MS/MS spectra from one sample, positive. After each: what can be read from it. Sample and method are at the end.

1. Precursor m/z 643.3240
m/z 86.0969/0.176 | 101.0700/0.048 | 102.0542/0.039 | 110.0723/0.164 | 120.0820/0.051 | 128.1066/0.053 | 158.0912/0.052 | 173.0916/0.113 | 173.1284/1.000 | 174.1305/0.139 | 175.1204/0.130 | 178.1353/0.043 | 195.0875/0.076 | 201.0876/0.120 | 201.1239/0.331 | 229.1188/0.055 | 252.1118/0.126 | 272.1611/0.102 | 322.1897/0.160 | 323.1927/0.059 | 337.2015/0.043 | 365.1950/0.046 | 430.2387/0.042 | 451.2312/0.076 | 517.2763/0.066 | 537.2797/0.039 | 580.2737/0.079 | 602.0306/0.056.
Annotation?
Fragments with one fitting formula: 173.1284 C8H17N2O2+, 86.0969 C5H12N+. Possible markers: 86.0969 (leucine or isoleucine immonium). It comes off at 244 s.

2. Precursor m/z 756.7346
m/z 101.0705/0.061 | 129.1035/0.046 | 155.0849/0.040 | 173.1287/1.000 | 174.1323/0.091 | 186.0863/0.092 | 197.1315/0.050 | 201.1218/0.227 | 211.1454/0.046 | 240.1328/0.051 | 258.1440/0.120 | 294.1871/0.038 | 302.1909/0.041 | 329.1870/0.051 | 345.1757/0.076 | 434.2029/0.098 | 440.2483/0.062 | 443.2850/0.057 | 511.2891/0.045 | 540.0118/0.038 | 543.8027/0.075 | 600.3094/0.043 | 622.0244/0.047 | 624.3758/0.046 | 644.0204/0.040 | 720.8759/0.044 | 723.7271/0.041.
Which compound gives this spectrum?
Fragments with one fitting formula: 173.1287 C8H17N2O2+, 101.0705 C4H9N2O+. It comes off at 246 s.

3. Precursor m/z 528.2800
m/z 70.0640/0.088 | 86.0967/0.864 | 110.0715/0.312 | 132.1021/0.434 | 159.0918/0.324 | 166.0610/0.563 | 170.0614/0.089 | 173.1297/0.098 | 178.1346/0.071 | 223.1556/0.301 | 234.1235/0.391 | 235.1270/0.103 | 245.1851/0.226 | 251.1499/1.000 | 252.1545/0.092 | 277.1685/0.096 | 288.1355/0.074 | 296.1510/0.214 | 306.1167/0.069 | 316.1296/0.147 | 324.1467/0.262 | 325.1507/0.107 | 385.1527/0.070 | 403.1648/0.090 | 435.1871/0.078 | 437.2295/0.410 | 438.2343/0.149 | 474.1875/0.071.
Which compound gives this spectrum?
Fragments with one fitting formula: 159.0918 C10H11N2+, 132.1021 C6H14NO2+, 110.0715 C5H8N3+, 86.0967 C5H12N+. Possible markers: 159.0918 (tryptophan immonium), 110.0715 (histidine immonium), 86.0967 (leucine or isoleucine immonium). It comes off at 256 s.

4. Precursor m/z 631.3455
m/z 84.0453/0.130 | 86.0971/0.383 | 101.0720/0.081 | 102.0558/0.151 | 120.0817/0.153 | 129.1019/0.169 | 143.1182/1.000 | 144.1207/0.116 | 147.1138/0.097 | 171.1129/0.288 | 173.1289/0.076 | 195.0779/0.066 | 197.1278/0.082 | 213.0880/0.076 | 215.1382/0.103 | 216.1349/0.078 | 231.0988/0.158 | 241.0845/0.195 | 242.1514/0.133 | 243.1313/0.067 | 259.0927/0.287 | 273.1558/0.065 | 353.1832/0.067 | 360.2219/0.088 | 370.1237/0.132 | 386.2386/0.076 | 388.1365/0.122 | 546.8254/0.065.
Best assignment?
Fragments with one fitting formula: 173.1289 C8H17N2O2+, 171.1129 C8H15N2O2+, 143.1182 C7H15N2O+, 86.0971 C5H12N+. Possible markers: 86.0971 (leucine or isoleucine immonium). It comes off at 257 s.

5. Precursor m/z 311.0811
m/z 92.0496/0.137 (C6H6N+) | 108.0446/0.372 (C6H6NO+) | 109.0479/0.022 | 127.0508/0.039 | 141.0531/0.035 | 154.0614/0.087 (C6H8N3O2+ (C6H7NO2S lost)) | 155.0683/0.060 | 156.0116/0.390 (C6H6NO2S+ (C6H9N3O2 lost)) | 156.0767/1.000 (C6H10N3O2+ (C6H5NO2S lost)) | 157.0144/0.023 | 157.0790/0.065 | 173.0581/0.083 | 218.0228/0.089 (C6H8N3O4S+ (C6H7N lost)) | 230.0798/0.048 | 245.1026/0.112 | 311.0810/0.183 (precursor).
Best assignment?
Likely Sulfadimethoxine, COc1cc(NS(=O)(=O)c2ccc(N)cc2)nc(OC)n1 (C12H14N4O4S, [M+H]+). It comes off at 264 s.
Ranked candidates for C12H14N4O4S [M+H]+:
  79% Sulfadimethoxine, COc1cc(NS(=O)(=O)c2ccc(N)cc2)nc(OC)n1
  9% sulphamoprine, COc1cc(OC)nc(NS(=O)(=O)c2ccc(N)cc2)n1
  5% Sulfadoxine, COc1ncnc(NS(=O)(=O)c2ccc(N)cc2)c1OC
  7% not listed

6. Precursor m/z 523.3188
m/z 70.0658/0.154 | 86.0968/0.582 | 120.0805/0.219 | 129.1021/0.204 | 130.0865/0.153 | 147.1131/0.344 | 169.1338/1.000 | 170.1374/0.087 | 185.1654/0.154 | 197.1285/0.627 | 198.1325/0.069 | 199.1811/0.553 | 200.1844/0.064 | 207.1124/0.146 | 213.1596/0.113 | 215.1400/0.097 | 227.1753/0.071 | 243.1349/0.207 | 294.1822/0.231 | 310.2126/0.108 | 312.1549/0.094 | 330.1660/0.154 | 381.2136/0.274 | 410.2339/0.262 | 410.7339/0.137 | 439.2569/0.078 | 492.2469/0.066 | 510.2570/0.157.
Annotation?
Fragments with one fitting formula: 169.1338 C9H17N2O+, 147.1131 C6H15N2O2+, 130.0865 C6H12NO2+, 129.1021 C6H13N2O+, 120.0805 C8H10N+, 86.0968 C5H12N+, 70.0658 C4H8N+. Possible markers: 120.0805 (phenylalanine immonium), 86.0968 (leucine or isoleucine immonium), 70.0658 (proline immonium). It comes off at 267 s.

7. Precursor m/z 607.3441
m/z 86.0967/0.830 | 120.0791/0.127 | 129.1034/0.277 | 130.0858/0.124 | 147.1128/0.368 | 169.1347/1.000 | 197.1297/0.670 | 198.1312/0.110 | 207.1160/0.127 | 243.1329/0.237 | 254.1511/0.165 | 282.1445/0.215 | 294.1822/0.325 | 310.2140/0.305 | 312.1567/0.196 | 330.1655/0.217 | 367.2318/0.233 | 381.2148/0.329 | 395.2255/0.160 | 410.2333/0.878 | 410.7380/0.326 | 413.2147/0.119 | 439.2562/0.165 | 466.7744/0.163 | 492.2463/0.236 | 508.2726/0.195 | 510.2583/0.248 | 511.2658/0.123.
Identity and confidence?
Fragments with one fitting formula: 147.1128 C6H15N2O2+, 86.0967 C5H12N+. Possible markers: 86.0967 (leucine or isoleucine immonium). It comes off at 303 s.

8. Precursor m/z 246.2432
m/z 88.0769/0.083 | 106.0867/0.125 (C4H12NO2+ (C10H20 lost)) | 124.0873/0.064 | 202.2193/0.053 | 228.2327/0.114 (C14H30NO+ (H2O lost)) | 246.2422/1.000 (precursor).
Which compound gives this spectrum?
The ion is C14H32NO2+. This scan alone may not settle the call. It comes off at 305 s.
Ranked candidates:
  39% 2-[decyl(2-hydroxyethyl)amino]ethanol, CCCCCCCCCCN(CCO)CCO as [M+H]+
  11% Myristic acid, CCCCCCCCCCCCCC(=O)O as [M+NH4]+
  50% not listed

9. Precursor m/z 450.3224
m/z 76.0392/0.115 (C2H6NO2+) | 93.0690/0.145 (C7H9+) | 107.0869/0.108 | 119.0840/0.122 | 121.1018/0.131 (C9H13+) | 133.1012/0.182 (C10H13+) | 135.1174/0.184 (C10H15+) | 147.1180/0.171 (C11H15+) | 149.1323/0.119 (C11H17+) | 158.0821/0.301 (C7H12NO3+) | 159.1156/0.160 | 161.1318/0.230 (C12H17+) | 163.1142/0.099 | 163.1466/0.139 | 175.1473/0.199 | 177.1277/0.241 (C12H17O+) | 187.1478/0.110 (C14H19+) | 189.1639/0.136 (C14H21+) | 201.1636/0.361 (C15H21+) | 213.1641/0.112 (C16H21+) | 215.1773/0.162 | 229.1576/0.136 | 231.1765/0.103 | 321.2573/0.277 (C24H33+ (C2H11NO5 lost)) | 339.2678/0.652 (C24H35O+ (C2H9NO4 lost)) | 340.2713/0.167 | 414.2989/1.000 | 415.3020/0.326.
What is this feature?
The ion is C26H44NO5+. It comes off at 351 s.

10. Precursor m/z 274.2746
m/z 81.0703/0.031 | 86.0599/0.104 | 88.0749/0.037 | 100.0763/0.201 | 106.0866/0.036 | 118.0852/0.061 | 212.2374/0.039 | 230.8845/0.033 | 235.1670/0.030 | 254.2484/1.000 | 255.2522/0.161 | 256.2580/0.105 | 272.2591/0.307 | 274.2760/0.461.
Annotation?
The ion is C16H36NO2+. It comes off at 351 s.

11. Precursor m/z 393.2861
m/z 209.1286/0.061 (C11H17N2O2+ (C10H20N2O lost)) | 292.2018/0.092 (C16H26N3O2+ (C5H11NO lost)) | 293.1861/0.061 (C16H25N2O3+ (C5H12N2 lost)) | 302.1875/0.115 (C19H26O3+•) | 303.1891/0.030 | 376.2594/1.000 (C21H34N3O3+ (NH3 lost)) | 377.2634/0.203 | 378.2653/0.036.
Best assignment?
Tentatively CC(C)(C)C(=O)Nc1cc(NC(=O)C(C)(C)C)cc(NC(=O)C(C)(C)C)c1 (C21H33N3O3, [M+NH4]+). It comes off at 367 s.
Ranked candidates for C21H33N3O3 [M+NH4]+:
  67% CC(C)(C)C(=O)Nc1cc(NC(=O)C(C)(C)C)cc(NC(=O)C(C)(C)C)c1
  5% N-[3,5-bis(2-methylbutanoylamino)phenyl]-2-methylbutanamide, CCC(C)C(=O)Nc1cc(NC(=O)C(C)CC)cc(NC(=O)C(C)CC)c1
  28% not listed

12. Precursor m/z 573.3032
m/z 109.1016/0.031 | 155.0125/0.145 | 173.0256/0.035 | 239.2336/0.041 | 240.2404/0.035 | 261.0428/0.030 | 313.2751/1.000 (C19H37O3+) | 314.2776/0.159 | 363.1876/0.030.
Best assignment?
Probably LPI 16:0, C25H49O12P, as [M+H]+. It comes off at 411 s.

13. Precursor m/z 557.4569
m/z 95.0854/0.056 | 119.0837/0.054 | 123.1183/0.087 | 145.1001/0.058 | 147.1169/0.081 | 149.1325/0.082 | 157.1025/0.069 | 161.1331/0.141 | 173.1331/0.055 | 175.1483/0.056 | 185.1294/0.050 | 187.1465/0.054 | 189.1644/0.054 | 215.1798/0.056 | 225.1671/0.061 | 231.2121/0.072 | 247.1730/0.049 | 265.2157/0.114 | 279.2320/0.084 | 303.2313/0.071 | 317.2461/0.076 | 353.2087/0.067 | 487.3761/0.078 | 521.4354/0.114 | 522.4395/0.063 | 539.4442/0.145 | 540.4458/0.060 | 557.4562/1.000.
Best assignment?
The ion is C36H61O4+. It comes off at 425 s.

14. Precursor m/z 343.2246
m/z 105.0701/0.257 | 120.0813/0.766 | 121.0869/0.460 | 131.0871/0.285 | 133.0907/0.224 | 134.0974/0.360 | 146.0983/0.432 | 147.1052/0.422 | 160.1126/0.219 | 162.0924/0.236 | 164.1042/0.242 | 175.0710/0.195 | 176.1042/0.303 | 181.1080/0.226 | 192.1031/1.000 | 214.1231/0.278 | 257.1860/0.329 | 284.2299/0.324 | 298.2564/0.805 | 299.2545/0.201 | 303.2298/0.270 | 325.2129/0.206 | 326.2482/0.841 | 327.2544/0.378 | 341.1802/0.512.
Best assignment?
Fragments with one fitting formula: 120.0813 C8H10N+, 105.0701 C8H9+. Possible markers: 120.0813 (phenylalanine immonium). It comes off at 428 s.

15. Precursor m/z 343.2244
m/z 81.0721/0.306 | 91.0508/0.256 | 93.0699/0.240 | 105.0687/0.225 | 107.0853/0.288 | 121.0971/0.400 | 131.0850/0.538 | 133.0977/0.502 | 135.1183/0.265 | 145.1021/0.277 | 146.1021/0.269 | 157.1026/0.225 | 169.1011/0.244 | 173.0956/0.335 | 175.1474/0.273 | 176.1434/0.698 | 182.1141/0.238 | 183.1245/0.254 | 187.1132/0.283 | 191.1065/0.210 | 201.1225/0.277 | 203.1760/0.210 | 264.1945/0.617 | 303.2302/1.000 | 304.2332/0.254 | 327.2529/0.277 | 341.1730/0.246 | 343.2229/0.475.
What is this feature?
Fragments with one fitting formula: 133.0977 C5H13N2O2+, 121.0971 C4H13N2O2+, 107.0853 C8H11+, 93.0699 C7H9+. It comes off at 438 s.

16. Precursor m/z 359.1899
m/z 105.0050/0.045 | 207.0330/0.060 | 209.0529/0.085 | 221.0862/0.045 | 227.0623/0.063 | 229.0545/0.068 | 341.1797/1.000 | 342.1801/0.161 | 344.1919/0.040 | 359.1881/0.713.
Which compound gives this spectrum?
Formula candidates: C19H27N4OS+ (48% of fragment height). Precursor loses H2O to 341.1797. It comes off at 438 s.

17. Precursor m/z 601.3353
m/z 98.9842/0.048 (H4O4P+) | 155.0102/0.187 (C3H8O5P+) | 173.0218/0.041 (C3H10O6P+) | 261.0364/0.040 | 267.2691/0.027 | 335.0708/0.032 | 341.3051/1.000 (C21H41O3+) | 342.3091/0.230 | 343.3156/0.028.
What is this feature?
Probably LPI 18:0, C27H53O12P, as [M+H]+. It comes off at 449 s.

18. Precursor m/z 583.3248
m/z 71.0897/0.038 | 95.0864/0.053 (C7H11+) | 98.9848/0.128 (H4O4P+) | 109.1006/0.048 (C8H13+) | 123.1157/0.042 | 125.0503/0.038 | 155.0101/1.000 (C3H8O5P+) | 267.2644/0.052 | 341.3054/0.530 (C21H41O3+) | 342.3052/0.122 | 348.0754/0.038 | 421.2736/0.089 (C21H42O6P+ (C6H10O5 lost)) | 422.2686/0.038 | 558.0337/0.061.
Which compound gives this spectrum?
Probably LPI 18:0, C27H53O12P, as [M+H-H2O]+. It comes off at 451 s.

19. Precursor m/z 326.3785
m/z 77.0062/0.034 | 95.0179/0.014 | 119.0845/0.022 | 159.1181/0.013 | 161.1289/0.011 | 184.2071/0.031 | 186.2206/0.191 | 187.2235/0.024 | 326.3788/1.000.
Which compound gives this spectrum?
[M]+ of C22H48N; a weak lead is Didecyl-dimethylammonium, CCCCCCCCCC[N+](C)(C)CCCCCCCCCC or something close to it. It comes off at 467 s.

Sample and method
Source: Homo sapiens
Acquired on: maXis
Material: blood plasma
Clinical group: HIV-, Never MDD
Project: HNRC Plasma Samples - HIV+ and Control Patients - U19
